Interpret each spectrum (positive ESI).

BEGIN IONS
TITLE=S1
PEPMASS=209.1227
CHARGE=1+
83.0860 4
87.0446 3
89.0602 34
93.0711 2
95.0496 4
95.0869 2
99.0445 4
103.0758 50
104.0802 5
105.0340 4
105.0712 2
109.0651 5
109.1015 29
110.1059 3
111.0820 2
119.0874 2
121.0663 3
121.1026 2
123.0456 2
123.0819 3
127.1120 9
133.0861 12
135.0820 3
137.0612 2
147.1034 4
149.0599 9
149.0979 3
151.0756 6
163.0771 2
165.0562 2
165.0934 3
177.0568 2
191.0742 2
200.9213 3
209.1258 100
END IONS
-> By mass alone: 103.0758 C5H11O2+, 89.0602 C4H9O2+. Eluted at 79 s.

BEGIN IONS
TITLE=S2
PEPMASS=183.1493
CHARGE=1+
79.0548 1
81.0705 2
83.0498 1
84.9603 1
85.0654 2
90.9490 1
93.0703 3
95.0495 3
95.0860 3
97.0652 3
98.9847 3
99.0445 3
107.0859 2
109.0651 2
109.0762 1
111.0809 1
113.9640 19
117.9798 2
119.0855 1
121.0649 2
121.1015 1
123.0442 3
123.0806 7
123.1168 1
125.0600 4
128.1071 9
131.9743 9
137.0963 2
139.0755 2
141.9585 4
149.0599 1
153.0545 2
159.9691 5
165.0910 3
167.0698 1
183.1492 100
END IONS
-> By mass alone: 137.0963 C9H13O+, 128.1071 C7H14NO+, 123.1168 C9H15+, 123.0806 C8H11O+, 121.1015 C9H13+, 111.0809 C7H11O+, 109.0762 C6H9N2+, 109.0651 C7H9O+, 107.0859 C8H11+, 97.0652 C6H9O+, 95.0860 C7H11+, 95.0495 C6H7O+, 93.0703 C7H9+, 85.0654 C5H9O+, 83.0498 C5H7O+, 81.0705 C6H9+, 79.0548 C6H7+. Eluted at 73 s.

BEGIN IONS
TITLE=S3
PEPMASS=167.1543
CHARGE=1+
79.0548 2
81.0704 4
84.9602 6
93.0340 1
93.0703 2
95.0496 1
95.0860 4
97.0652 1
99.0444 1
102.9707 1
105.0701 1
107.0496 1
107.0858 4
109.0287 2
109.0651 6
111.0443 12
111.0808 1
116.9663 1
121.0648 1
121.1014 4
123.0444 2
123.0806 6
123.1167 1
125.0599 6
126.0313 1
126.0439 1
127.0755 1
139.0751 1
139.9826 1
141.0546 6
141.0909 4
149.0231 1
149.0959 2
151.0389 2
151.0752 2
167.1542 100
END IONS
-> Best ion formula, uncertain: C10H19N2+. The call may need more than this one scan. Eluted at 111 s.

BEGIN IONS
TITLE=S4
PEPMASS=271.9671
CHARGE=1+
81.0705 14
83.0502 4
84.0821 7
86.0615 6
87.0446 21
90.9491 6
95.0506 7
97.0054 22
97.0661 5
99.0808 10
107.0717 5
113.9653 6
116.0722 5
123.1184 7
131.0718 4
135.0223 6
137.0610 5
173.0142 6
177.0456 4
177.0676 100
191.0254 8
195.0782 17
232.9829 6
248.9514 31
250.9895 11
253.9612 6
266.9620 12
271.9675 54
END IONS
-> No confident match or formula. Eluted at 34 s.

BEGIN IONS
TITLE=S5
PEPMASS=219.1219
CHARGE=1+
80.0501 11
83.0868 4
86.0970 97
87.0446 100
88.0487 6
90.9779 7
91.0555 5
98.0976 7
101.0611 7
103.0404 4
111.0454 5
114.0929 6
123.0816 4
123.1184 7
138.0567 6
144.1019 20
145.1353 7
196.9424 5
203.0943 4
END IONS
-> By mass alone: 144.1019 C7H14NO2+, 87.0446 C4H7O2+, 86.0970 C5H12N+, 80.0501 C5H6N+. Eluted at 71 s.

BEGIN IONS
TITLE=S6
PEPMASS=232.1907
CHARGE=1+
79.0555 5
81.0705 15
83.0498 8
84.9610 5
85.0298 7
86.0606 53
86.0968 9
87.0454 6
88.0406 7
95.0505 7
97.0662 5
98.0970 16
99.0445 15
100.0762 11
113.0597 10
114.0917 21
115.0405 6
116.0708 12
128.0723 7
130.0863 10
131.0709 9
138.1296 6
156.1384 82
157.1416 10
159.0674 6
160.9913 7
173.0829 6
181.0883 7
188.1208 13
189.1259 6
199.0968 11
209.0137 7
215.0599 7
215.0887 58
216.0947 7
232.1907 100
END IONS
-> C12H26NO3+; most likely C12H25NO3 as [M+H]+. No structure assigned. Confidence 0.72. Eluted at 43 s.
Assigned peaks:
81.0705 = C6H9+
83.0498 = C5H7O+
86.0606 = C4H8NO+
86.0968 = C5H12N+
98.0970 = C6H12N+
99.0445 = C5H7O2+
100.0762 = C5H10NO+
113.0597 = C6H9O2+
114.0917 = C6H12NO+
116.0708 = C5H10NO2+
130.0863 = C6H12NO2+
131.0709 = C6H11O3+
156.1384 = C9H18NO+ (loss of C3H8O2)
232.1907 = C12H26NO3+ (precursor)

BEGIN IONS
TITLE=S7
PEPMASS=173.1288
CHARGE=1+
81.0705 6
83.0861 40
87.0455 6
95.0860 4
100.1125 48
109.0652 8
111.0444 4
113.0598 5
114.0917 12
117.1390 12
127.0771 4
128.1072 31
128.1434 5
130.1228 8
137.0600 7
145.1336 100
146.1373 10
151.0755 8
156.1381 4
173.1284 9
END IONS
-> C8H17N2O2+; most likely C8H16N2O2 as [M+H]+. No structure assigned. Confidence 0.84. Eluted at 66 s.
Assigned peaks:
81.0705 = C6H9+ (loss of C2H8N2O2)
83.0861 = C6H11+ (loss of C2H6N2O2)
95.0860 = C7H11+ (loss of CH6N2O2)
100.1125 = C6H14N+ (loss of C2H3NO2)
109.0652 = C7H9O+ (loss of CH8N2O)
113.0598 = C6H9O2+ (loss of C2H8N2)
114.0917 = C6H12NO+ (loss of C2H5NO)
117.1390 = C6H17N2+ (loss of C2O2)
128.1072 = C7H14NO+ (loss of CH3NO)
130.1228 = C7H16NO+ (loss of HNCO)
145.1336 = C7H17N2O+ (loss of CO)
173.1284 = C8H17N2O2+ (precursor)
Candidates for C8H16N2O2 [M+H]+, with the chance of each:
N-(6-formamidohexyl)formamide, O=CNCCCCCCNC=O: 0.20
none of these: 0.80

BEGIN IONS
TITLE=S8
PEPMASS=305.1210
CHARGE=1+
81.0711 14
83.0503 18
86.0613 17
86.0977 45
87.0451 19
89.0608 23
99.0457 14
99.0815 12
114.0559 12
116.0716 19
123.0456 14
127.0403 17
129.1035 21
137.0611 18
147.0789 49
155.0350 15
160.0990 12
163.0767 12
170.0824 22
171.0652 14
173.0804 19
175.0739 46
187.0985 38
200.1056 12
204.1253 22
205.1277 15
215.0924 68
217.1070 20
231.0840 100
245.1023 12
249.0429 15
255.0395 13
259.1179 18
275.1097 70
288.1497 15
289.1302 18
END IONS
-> Unknown. Eluted at 45 s.

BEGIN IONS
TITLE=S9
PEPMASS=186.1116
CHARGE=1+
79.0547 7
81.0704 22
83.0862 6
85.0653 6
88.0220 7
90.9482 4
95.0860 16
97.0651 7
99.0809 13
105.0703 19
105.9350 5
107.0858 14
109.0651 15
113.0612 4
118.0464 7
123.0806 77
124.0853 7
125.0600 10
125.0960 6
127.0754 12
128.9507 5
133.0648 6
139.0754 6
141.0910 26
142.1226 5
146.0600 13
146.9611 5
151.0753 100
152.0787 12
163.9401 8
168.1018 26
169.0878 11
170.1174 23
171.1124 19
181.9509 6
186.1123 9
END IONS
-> Best ion formula, uncertain: C9H16NO3+. A better scan would help confirm this. Confidence 0.69. Eluted at 59 s.
Assigned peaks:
79.0547 = C6H7+
81.0704 = C6H9+
83.0862 = C6H11+
85.0653 = C5H9O+
95.0860 = C7H11+ (loss of C2H5NO3)
97.0651 = C6H9O+ (loss of C3H7NO2)
99.0809 = C6H11O+ (loss of C3H5NO2)
105.0703 = C8H9+ (loss of CH7NO3)
107.0858 = C8H11+ (loss of CH5NO3)
109.0651 = C7H9O+ (loss of C2H7NO2)
123.0806 = C8H11O+ (loss of CH5NO2)
125.0600 = C7H9O2+ (loss of C2H7NO)
125.0960 = C8H13O+ (loss of CH3NO2)
127.0754 = C7H11O2+ (loss of C2H5NO)
133.0648 = C9H9O+ (loss of 2 H2O + NH3)
139.0754 = C8H11O2+ (loss of CH5NO)
141.0910 = C8H13O2+ (loss of CH3NO)
142.1226 = C8H16NO+ (loss of CO2)
151.0753 = C9H11O2+ (loss of H2O + NH3)
168.1018 = C9H14NO2+ (loss of H2O)
186.1123 = C9H16NO3+ (precursor)

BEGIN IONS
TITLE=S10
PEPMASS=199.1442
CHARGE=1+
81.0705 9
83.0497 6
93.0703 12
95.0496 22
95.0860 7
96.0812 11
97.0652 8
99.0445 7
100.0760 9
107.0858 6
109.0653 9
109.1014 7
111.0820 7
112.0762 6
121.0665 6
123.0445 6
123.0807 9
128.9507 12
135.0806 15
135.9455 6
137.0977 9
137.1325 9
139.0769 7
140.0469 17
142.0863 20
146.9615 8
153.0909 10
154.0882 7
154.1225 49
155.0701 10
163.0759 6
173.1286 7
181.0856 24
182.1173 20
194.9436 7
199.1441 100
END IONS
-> Best ion formula, uncertain: C10H19N2O2+. The call may need more than this one scan. Confidence 0.76. Eluted at 72 s.
Assigned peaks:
81.0705 = C6H9+
83.0497 = C5H7O+
93.0703 = C7H9+
95.0496 = C6H7O+
95.0860 = C7H11+
96.0812 = C6H10N+
97.0652 = C6H9O+
99.0445 = C5H7O2+
100.0760 = C5H10NO+ (loss of C5H9NO)
107.0858 = C8H11+ (loss of C2H8N2O2)
109.0653 = C7H9O+ (loss of C3H10N2O)
109.1014 = C8H13+ (loss of C2H6N2O2)
112.0762 = C6H10NO+ (loss of C4H9NO)
123.0807 = C8H11O+ (loss of C2H8N2O)
135.0806 = C9H11O+ (loss of CH8N2O)
142.0863 = C7H12NO2+ (loss of C3H7N)
153.0909 = C9H13O2+ (loss of CH6N2)
154.1225 = C9H16NO+ (loss of CH3NO)
173.1286 = C8H17N2O2+ (loss of C2H2)
182.1173 = C10H16NO2+ (loss of NH3)
199.1441 = C10H19N2O2+ (precursor)

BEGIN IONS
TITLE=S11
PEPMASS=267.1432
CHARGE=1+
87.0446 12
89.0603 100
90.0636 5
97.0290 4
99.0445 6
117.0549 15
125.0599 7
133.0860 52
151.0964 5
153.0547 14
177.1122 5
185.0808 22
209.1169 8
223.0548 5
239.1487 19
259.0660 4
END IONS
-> C11H23O7+; most likely C11H22O7 as [M+H]+. No structure assigned. Confidence 0.90. Eluted at 109 s.
Assigned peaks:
87.0446 = C4H7O2+
89.0603 = C4H9O2+
97.0290 = C5H5O2+
99.0445 = C5H7O2+
117.0549 = C5H9O3+
125.0599 = C7H9O2+
151.0964 = C6H15O4+
153.0547 = C8H9O3+
177.1122 = C8H17O4+ (loss of C3H6O3)
185.0808 = C9H13O4+ (loss of C2H10O3)
239.1487 = C10H23O6+ (loss of CO)
Candidates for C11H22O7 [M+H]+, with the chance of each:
O=COCCOCCOCCOCCOCCO (in silico): 0.20
none of these: 0.80

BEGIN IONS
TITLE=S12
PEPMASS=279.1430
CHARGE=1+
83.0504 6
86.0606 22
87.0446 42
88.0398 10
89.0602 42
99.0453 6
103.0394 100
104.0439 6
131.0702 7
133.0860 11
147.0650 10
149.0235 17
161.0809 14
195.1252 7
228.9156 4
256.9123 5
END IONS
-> Best ion formula, uncertain: C12H23O7+. Confidence 0.50. Eluted at 83 s.
Assigned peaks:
87.0446 = C4H7O2+
89.0602 = C4H9O2+
103.0394 = C4H7O3+
131.0702 = C6H11O3+
147.0650 = C6H11O4+
149.0235 = C8H5O3+
161.0809 = C7H13O4+
Candidates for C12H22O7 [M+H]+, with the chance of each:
1,4,7,10,13,16-hexaoxacyclooctadecan-2-one, O=C1COCCOCCOCCOCCOCCO1: 0.43
none of these: 0.57

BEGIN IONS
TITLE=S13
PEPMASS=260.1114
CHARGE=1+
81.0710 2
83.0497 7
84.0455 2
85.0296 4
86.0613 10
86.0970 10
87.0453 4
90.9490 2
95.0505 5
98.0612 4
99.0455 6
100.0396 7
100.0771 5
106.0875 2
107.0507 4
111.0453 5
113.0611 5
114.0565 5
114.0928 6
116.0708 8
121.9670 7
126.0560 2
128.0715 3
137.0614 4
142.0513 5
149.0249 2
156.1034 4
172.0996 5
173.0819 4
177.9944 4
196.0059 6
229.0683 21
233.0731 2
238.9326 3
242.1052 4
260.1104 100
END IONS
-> By mass alone: 116.0708 C5H10NO2+, 100.0396 C4H6NO2+, 86.0970 C5H12N+, 83.0497 C5H7O+. Eluted at 36 s.

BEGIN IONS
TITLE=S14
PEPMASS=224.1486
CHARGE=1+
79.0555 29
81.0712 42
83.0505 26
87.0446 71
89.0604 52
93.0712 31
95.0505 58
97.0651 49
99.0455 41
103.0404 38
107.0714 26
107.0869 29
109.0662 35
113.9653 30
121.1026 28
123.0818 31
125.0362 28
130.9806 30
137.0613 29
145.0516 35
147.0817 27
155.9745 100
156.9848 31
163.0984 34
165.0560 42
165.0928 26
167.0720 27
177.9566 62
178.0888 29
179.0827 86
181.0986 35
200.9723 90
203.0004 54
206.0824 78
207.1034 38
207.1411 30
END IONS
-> Best ion formula, uncertain: C9H22NO5+. This ion alone may not settle the call. Much of the strong signal is not assigned to this ion. Eluted at 45 s.

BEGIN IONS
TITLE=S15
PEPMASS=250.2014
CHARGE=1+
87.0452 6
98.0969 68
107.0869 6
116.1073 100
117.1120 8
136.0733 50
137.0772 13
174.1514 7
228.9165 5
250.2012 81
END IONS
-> C12H28NO4+; most likely C12H27NO4 as [M+H]+. No structure assigned. Confidence 0.90. Eluted at 67 s.
Assigned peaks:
98.0969 = C6H12N+
116.1073 = C6H14NO+
250.2012 = C12H28NO4+ (precursor)

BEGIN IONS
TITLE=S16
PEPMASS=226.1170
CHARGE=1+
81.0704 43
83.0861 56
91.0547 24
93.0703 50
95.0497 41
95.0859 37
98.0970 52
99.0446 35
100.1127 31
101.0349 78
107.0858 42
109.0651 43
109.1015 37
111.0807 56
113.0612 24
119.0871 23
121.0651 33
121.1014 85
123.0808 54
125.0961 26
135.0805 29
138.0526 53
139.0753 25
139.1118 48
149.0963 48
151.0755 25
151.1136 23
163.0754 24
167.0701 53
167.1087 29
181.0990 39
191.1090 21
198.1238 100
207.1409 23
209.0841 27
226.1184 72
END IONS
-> By mass alone: 125.0961 C8H13O+, 123.0808 C8H11O+, 121.0651 C8H9O+, 111.0807 C7H11O+, 109.0651 C7H9O+, 101.0349 C3H5N2O2+, 100.1127 C6H14N+, 99.0446 C5H7O2+, 98.0970 C6H12N+, 95.0859 C7H11+, 93.0703 C7H9+. Eluted at 92 s.

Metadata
Listed for the study as a whole: Homo sapiens, environmental samples
Instrument: Orbitrap (Q-Exactive)
Preparation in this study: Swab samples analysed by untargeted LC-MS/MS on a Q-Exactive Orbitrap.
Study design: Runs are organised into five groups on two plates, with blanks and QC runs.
Material: swab
